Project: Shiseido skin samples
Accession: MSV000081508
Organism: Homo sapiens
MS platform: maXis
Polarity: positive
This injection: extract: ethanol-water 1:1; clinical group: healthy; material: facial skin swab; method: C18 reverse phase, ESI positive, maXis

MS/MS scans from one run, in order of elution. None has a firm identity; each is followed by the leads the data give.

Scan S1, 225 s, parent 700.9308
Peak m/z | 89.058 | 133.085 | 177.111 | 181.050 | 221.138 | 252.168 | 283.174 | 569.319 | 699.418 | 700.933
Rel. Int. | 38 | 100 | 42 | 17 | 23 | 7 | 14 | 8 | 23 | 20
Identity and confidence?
By mass alone: 89.058 C4H9O2+. Possible markers: 89.058 (polyethylene glycol unit). No formula scored well. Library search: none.

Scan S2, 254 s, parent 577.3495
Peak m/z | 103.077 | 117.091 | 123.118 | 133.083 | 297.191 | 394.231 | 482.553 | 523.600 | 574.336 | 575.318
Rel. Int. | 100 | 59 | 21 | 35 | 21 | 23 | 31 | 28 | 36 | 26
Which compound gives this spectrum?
By mass alone: 123.118 C9H15+. No formula scored well. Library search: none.

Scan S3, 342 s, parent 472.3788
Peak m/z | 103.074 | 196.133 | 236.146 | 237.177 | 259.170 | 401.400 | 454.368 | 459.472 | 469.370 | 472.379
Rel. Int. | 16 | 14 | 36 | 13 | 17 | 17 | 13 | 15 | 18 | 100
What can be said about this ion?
Tentative composition C30H50NO3+.

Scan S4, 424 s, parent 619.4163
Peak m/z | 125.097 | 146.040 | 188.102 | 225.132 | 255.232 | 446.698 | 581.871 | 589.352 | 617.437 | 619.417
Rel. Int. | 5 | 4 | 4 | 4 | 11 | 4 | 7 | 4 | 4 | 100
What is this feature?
Tentative composition C31H64KO9+. This ion alone may not settle the call.

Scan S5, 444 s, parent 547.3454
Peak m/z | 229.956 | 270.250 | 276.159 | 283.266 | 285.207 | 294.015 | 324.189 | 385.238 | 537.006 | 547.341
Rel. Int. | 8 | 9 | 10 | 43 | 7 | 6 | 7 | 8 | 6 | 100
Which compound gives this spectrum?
No formula scored well. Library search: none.

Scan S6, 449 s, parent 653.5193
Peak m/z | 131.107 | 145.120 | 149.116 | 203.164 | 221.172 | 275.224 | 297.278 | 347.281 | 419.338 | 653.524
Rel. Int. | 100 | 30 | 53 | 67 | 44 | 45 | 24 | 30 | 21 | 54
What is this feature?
Tentative composition C35H73O10+. Confidence 0.51.
Assigned peaks: m/z 653.524 precursor | m/z 419.338 C23H47O6+ | m/z 347.281 C19H39O5+ | m/z 297.278 C19H37O2+ | m/z 275.224 C15H31O4+ | m/z 221.172 C11H25O4+ | m/z 203.164 C11H23O3+ | m/z 149.116 C7H17O3+ | m/z 131.107 C7H15O2+

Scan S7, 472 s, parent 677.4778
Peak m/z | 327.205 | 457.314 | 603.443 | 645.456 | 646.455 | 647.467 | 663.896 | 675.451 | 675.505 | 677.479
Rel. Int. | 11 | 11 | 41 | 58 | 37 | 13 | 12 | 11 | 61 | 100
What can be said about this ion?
Neutral losses: CH2O to 647.467, CH4O to 645.456. No formula scored well. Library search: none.
